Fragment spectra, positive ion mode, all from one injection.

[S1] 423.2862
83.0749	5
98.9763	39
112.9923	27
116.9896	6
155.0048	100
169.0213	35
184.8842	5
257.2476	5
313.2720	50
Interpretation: Ion formula probably C21H44O6P+. This scan alone may not settle the call. Observed at 8.8 min.

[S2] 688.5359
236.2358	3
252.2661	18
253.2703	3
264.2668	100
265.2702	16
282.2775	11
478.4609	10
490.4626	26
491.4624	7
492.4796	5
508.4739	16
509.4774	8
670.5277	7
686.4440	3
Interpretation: Ion formula C38H74NO9+; adduct and structure open. This scan alone may not settle the call. Observed at 9.1 min.

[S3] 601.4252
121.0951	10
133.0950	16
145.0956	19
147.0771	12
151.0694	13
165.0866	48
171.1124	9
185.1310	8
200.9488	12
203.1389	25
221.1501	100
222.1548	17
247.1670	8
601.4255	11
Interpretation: Ion formula probably C40H57O4+. This scan alone may not settle the call. Some main peaks are unassigned, so the spectrum may be mixed. Observed at 8.9 min.

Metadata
Species: Kyphosus vaigiensis
Mass spectrometer: maXis
Preparation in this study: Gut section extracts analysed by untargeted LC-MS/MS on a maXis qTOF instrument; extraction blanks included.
Treatment: Sargassum diet
Setting: farmed
Material: gut (foregut or midgut)
Study: Kyphosid gut samples from Kona monodiet trials Feb 2020
Keywords: fish, seaweed, digestion, metabolomics
